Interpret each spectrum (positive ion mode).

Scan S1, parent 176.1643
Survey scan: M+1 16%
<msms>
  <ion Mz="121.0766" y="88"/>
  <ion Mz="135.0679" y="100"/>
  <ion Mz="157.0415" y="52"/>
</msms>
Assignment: Tentative composition C9H22NO2+. Some main peaks are unassigned, so the spectrum may be mixed. RT = 457 s CE 15.

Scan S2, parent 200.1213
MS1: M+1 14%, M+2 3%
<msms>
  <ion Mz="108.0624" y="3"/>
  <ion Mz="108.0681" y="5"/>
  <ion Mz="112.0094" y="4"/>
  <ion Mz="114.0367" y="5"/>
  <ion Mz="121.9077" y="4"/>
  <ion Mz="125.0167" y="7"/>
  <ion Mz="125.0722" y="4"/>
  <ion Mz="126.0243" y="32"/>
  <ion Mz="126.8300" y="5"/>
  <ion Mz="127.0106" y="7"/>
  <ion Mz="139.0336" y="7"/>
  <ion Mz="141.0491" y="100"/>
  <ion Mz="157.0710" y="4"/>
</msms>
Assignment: Tentative composition C9H18N3S+. RT = 462 s CE 15.
Peak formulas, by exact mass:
- 141.0491 = C6H9N2S+ loss of C3H9N
- 126.0243 = C5H6N2S+•
- 114.0367 = C5H8NS+ loss of C4H10N2

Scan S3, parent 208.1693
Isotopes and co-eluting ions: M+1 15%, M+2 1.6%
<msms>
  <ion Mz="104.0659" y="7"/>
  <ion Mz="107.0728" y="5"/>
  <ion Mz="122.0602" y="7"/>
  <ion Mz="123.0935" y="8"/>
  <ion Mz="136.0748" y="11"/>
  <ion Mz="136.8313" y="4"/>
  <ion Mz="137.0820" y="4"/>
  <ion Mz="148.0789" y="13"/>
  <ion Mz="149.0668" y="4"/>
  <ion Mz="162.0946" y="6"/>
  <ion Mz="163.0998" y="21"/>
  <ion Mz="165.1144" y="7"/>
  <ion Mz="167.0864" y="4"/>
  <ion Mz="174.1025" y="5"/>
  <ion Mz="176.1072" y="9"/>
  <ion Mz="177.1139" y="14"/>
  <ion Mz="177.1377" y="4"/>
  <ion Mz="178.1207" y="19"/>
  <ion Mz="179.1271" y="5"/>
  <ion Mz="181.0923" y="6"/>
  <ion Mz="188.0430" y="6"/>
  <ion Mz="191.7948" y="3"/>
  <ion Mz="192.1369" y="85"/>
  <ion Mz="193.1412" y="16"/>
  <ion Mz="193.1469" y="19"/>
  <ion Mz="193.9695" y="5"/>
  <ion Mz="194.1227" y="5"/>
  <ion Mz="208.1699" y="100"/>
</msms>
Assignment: Tentative composition C13H22NO+. RT = 463 s CE 15.

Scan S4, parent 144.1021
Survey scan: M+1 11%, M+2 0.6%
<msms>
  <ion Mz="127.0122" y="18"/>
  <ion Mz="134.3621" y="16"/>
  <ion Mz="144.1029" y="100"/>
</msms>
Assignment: Tentative composition C7H14NO2+. This scan alone may not settle the call. RT = 465 s CE 15.

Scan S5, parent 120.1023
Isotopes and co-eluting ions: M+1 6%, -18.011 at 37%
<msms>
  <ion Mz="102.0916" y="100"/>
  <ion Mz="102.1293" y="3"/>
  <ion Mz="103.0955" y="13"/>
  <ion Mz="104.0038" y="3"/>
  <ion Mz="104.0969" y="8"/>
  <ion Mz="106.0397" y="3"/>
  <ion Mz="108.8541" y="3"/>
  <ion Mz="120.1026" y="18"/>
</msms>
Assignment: C5H14NO2+; most likely C5H13NO2 as [M+H]+. No structure assigned. This scan alone may not settle the call. RT = 475 s CE 15.
Peak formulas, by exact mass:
- 120.1026 = precursor
- 102.0916 = C5H12NO+ loss of H2O

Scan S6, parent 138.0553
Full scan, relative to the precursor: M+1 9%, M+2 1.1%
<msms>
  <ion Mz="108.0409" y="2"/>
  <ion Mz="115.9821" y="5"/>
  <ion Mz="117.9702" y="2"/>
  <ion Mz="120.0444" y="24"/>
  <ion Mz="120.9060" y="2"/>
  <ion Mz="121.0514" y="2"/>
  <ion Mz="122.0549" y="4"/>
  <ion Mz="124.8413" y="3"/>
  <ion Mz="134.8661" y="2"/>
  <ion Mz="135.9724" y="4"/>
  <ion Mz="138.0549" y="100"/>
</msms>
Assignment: Tentative composition C7H8NO2+. RT = 483 s CE 15.
Peak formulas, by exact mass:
- 138.0549 = precursor
- 120.0444 = C7H6NO+ loss of H2O

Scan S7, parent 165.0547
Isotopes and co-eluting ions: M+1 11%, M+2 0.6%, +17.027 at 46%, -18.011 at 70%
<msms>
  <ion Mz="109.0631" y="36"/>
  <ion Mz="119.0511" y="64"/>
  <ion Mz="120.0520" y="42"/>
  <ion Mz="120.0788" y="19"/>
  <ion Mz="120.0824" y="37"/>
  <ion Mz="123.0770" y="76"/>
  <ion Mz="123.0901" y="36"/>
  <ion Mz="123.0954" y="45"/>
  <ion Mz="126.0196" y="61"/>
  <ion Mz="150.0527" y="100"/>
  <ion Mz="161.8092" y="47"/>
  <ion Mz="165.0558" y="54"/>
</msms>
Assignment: Neutral losses: CH2O2 to 119.0511. RT = 490 s CE 15.

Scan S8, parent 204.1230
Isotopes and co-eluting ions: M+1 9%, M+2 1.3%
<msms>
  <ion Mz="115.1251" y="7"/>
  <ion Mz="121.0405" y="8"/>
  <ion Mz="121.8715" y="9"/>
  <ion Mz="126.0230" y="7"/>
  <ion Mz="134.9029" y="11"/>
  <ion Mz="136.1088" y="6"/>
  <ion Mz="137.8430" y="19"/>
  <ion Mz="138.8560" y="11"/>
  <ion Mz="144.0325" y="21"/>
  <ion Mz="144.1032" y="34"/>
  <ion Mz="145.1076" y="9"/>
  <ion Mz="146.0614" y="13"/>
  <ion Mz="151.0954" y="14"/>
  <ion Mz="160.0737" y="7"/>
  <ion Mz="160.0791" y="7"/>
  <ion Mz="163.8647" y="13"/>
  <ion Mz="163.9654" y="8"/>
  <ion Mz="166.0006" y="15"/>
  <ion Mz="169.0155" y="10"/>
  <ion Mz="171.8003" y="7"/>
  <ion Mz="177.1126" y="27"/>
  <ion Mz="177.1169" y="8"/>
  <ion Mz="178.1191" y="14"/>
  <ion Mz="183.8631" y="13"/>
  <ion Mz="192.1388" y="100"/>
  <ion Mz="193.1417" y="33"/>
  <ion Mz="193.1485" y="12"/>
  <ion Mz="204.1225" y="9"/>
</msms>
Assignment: Tentative composition C9H18NO4+. This scan alone may not settle the call. Some main peaks are unassigned, so the spectrum may be mixed. RT = 492 s CE 15.

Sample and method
Acquired on: Waters SYNAPT G2-S
